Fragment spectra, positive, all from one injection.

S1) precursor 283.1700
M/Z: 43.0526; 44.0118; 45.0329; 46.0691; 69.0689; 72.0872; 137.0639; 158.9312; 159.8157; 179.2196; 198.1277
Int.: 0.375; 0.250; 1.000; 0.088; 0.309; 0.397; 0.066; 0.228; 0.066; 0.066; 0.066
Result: Tentative composition C12H27O7+. This scan alone may not settle the call. Estimated probability 0.69. The spectrum may be mixed. Retention 28.7 min. Collision energy 20.
Annotated peaks: 43.0526: C3H7+; 45.0329: C2H5O+; 69.0689: C5H9+

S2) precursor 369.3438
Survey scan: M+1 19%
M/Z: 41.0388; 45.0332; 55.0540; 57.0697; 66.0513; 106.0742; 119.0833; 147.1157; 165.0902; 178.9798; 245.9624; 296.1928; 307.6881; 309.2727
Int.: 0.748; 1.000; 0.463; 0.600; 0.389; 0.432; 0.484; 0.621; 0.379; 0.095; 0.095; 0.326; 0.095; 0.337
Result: Formula candidates: C22H45N2O2+ 0.77. The first would be C22H44N2O2 as [M+H]+. Under C22H45N2O2+: main product ions: 165.0902 C10H13O2+, 147.1157 C11H15+, 119.0833 C9H11+, 57.0697 C4H9+, 55.0540 C4H7+, 45.0332 C2H5O+, 41.0388 C3H5+. Retention 28.8 min. Collision energy 20.

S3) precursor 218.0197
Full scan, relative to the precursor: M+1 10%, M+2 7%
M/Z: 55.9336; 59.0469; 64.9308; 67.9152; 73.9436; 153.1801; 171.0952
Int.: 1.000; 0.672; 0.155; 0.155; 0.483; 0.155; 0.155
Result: Likely inorganic or metal-containing ion. Estimated probability 0.65. Retention 28.7 min. Collision energy 20.

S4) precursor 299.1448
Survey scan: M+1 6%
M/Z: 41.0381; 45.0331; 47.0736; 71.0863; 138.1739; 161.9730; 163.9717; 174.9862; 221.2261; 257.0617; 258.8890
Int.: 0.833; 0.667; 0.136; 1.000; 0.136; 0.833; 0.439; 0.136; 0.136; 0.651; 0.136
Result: Fragments with one fitting formula: 71.0863 C5H11+, 45.0331 C2H5O+, 41.0381 C3H5+. Retention 28.7 min. Collision energy 20.

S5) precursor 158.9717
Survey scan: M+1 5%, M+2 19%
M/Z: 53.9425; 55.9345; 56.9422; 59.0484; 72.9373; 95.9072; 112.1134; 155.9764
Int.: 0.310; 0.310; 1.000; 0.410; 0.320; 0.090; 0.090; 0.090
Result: Likely inorganic or metal-containing ion. Estimated probability 0.80. Retention 28.7 min. Collision energy 20.

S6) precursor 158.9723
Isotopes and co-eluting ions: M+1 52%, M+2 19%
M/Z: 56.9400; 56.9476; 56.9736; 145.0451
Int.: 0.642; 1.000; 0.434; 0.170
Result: Likely inorganic or metal-containing ion. Estimated probability 0.65. Retention 28.7 min. Collision energy 20.

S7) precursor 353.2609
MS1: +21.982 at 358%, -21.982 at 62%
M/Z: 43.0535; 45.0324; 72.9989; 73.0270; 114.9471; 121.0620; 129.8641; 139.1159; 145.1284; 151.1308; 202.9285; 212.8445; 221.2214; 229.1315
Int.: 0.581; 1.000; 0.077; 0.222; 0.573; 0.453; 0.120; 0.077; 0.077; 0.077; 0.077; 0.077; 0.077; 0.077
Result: Fragments with one fitting formula: 73.0270 C3H5O2+, 45.0324 C2H5O+, 43.0535 C3H7+. Retention 28.7 min. Collision energy 20.

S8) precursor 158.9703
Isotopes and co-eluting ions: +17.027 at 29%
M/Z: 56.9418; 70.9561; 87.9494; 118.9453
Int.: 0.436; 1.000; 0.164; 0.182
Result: Likely inorganic or metal-containing ion. Estimated probability 0.65. Retention 28.7 min. Collision energy 20.

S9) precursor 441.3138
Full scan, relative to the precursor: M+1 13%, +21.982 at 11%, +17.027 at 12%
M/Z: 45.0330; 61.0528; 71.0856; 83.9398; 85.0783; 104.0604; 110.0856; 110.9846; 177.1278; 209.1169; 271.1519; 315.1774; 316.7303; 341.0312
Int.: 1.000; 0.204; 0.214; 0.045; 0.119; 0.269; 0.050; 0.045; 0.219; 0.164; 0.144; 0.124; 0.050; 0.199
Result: Fragments with one fitting formula: 71.0856 C5H11+, 45.0330 C2H5O+. Retention 28.7 min. Collision energy 20.

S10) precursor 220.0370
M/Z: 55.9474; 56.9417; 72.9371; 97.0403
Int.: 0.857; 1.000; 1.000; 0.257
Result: Likely inorganic or metal-containing ion. Estimated probability 0.65. Retention 28.7 min. Collision energy 20.

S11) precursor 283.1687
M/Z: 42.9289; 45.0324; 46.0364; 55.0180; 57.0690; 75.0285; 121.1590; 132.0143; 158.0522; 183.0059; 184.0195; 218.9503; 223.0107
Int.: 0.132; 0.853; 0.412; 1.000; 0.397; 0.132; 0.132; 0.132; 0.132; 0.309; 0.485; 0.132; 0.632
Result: Fragments with one fitting formula: 57.0690 C4H9+, 55.0180 C3H3O+, 45.0324 C2H5O+. The spectrum may be mixed. Retention 28.7 min. Collision energy 20.

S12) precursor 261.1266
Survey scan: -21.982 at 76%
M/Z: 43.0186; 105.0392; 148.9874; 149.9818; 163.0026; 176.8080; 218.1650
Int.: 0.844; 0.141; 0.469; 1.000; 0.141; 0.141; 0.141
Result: Tentative composition C10H22NaO6+. Another ion of the same compound would help confirm this. Much of the strong signal is not assigned to this ion. Retention 28.8 min. Collision energy 20.

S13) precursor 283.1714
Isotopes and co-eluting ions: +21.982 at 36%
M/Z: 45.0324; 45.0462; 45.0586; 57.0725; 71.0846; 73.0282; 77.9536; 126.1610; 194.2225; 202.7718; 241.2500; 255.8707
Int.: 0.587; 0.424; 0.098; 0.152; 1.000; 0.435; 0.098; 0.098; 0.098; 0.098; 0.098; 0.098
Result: Composition C12H27O7+; not identified further. This scan alone may not settle the call. Estimated probability 0.93. Retention 28.7 min. Collision energy 20.
Annotated peaks: 45.0324: C2H5O+; 71.0846: C5H11+; 73.0282: C3H5O2+
Ranked candidates for C12H26O7 [M+H]+: Hexaethylene glycol, OCCOCCOCCOCCOCCOCCO: 0.30; other: 0.70

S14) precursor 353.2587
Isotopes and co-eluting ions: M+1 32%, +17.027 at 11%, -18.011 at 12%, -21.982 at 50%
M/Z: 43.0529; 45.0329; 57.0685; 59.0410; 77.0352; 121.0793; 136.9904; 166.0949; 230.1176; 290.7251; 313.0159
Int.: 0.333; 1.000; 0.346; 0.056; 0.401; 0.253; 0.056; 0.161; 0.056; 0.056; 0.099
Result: Fragments with one fitting formula: 57.0685 C4H9+, 45.0329 C2H5O+, 43.0529 C3H7+. Retention 28.7 min. Collision energy 20.

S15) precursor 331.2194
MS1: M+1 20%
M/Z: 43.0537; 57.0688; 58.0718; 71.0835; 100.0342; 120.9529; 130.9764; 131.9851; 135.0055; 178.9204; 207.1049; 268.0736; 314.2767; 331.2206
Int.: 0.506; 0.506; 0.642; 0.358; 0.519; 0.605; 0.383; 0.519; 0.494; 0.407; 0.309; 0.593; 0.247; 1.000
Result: Fragments with one fitting formula: 71.0835 C5H11+, 57.0688 C4H9+, 43.0537 C3H7+. Retention 28.8 min. Collision energy 20.

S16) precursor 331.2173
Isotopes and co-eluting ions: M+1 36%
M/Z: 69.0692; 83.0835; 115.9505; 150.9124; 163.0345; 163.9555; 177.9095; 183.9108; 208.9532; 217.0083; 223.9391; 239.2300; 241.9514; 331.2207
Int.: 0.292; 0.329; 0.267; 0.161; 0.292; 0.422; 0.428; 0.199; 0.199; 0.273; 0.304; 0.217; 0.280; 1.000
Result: Fragments with one fitting formula: 83.0835 C6H11+, 69.0692 C5H9+. Retention 28.7 min. Collision energy 20.

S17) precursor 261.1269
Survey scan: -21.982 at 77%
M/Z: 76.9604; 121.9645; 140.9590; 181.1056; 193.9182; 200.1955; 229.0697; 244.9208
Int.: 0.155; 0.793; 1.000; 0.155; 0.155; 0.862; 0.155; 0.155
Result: Composition C10H22NaO6+; not identified further. Another ion of the same compound would help confirm this. Much of the strong signal is not assigned to this ion. Retention 28.7 min. Collision energy 20.

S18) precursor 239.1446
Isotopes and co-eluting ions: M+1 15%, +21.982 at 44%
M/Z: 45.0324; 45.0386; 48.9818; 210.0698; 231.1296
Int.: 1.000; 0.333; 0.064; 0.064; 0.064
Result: C10H23O6+; most likely C10H22O6 as [M+H]+. No structure assigned. This scan alone may not settle the call. Estimated probability 0.91. Retention 28.7 min. Collision energy 20.
Annotated peaks: 45.0324: C2H5O+
Ranked candidates for C10H22O6 [M+H]+: pentaethylene glycol, OCCOCCOCCOCCOCCO: 0.11; other: 0.89

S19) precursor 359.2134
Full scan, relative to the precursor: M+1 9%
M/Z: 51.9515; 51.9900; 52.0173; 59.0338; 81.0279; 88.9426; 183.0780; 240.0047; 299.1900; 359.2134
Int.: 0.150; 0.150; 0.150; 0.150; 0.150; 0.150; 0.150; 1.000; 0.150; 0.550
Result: Precursor loses C2H4O2 to 299.1900. Fragments with one fitting formula: 52.0173 C3H2N+. Retention 28.7 min. Collision energy 20.

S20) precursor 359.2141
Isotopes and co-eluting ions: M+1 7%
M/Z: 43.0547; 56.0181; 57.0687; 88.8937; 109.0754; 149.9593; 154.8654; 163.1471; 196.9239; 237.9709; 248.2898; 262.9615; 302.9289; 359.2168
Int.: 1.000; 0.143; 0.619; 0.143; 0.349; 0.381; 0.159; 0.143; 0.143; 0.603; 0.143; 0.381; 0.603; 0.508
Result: Fragments with one fitting formula: 57.0687 C4H9+, 43.0547 C3H7+. Retention 28.7 min. Collision energy 20.

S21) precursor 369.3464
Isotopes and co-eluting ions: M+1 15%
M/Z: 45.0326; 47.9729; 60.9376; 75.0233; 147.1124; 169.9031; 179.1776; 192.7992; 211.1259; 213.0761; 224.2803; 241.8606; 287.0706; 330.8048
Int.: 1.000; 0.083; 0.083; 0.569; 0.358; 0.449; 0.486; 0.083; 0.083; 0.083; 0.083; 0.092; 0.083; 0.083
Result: Fragments with one fitting formula: 45.0326 C2H5O+. Formula candidates: C22H45N2O2+ 0.47. Retention 28.7 min. Collision energy 20.

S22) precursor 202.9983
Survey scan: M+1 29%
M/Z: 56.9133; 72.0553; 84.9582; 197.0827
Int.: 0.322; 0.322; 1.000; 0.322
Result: Likely inorganic or metal-containing ion. This scan alone may not settle the call. Estimated probability 0.78. Retention 28.7 min. Collision energy 20.

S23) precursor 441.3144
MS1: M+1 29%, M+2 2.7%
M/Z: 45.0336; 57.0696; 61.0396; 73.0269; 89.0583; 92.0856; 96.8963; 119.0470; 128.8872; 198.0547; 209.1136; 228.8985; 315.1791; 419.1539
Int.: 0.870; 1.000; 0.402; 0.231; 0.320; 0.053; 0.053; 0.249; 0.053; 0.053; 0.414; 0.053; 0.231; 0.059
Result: Fragments with one fitting formula: 89.0583 C4H9O2+, 73.0269 C3H5O2+, 57.0696 C4H9+, 45.0336 C2H5O+. Commonly read as 89.0583 (polyethylene glycol unit), though other structures fit. Retention 28.7 min. Collision energy 20.

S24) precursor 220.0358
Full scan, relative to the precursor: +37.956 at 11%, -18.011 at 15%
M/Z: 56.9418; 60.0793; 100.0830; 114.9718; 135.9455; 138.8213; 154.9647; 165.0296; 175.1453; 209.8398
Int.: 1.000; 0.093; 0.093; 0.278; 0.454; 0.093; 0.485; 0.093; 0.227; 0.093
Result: Likely inorganic or metal-containing ion. Estimated probability 0.65. Retention 28.7 min. Collision energy 20.

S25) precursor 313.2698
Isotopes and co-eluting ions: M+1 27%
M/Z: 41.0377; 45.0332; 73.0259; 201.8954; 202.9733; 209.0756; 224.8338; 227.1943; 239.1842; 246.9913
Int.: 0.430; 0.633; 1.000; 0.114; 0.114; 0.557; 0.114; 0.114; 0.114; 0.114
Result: Composition C19H37O3+; not identified further. This scan alone may not settle the call. Much of the strong signal is not assigned to this ion. Retention 28.7 min. Collision energy 20.

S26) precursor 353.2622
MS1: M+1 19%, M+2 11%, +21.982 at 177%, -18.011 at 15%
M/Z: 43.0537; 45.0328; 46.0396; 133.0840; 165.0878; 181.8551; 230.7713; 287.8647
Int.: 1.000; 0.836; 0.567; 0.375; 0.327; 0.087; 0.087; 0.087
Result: Fragments with one fitting formula: 45.0328 C2H5O+, 43.0537 C3H7+. Formula candidates: C21H37O4+ 0.18; C16H37N2O6+ 0.08. Retention 28.7 min. Collision energy 20.

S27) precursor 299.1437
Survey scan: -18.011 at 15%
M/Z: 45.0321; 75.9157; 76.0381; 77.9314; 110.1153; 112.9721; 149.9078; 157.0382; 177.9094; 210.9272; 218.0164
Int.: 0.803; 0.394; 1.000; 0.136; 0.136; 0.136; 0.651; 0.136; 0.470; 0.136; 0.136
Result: Fragments with one fitting formula: 76.0381 C2H6NO2+, 45.0321 C2H5O+. Retention 28.7 min. Collision energy 20.

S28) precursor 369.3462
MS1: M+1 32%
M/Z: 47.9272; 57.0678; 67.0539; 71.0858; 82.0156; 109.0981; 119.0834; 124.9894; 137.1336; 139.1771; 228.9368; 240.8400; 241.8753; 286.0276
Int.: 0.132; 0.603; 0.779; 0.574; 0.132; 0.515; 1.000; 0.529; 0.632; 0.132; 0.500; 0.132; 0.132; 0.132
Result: Fragments with one fitting formula: 137.1336 C10H17+, 71.0858 C5H11+, 57.0678 C4H9+. Formula candidates: C27H45+ 0.32; C22H45N2O2+ 0.08. Retention 28.7 min. Collision energy 20.

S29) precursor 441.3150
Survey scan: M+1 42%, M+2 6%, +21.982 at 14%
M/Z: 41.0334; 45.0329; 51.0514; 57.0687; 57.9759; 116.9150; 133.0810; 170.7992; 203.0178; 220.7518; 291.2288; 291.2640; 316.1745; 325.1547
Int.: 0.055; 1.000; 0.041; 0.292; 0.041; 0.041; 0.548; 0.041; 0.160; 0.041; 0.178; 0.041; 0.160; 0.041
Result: Fragments with one fitting formula: 57.0687 C4H9+, 45.0329 C2H5O+. Retention 28.7 min. Collision energy 20.

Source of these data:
Organism: Homo sapiens
Instrument: Bruker TIMS tof MS
Preparation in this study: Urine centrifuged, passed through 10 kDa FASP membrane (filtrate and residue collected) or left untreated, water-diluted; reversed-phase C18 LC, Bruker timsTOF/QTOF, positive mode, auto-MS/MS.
Study design: Evaluates filter aided sample preparation (FASP) as a way to isolate both protein and metabolite fractions from one urine sample. Metabolite profiles of FASP filtrate and FASP residue (concentrate) are compared with untreated raw urine by LC-MS.
Material: urine
Extract: FASP filtrate
Sample metadata: sample source: Urine; chromatography: Reversed phase; Bruker Intensity Solo 1.8 C18-2 (2.1 × 100 mm 1.8 μm 90 Å)
Data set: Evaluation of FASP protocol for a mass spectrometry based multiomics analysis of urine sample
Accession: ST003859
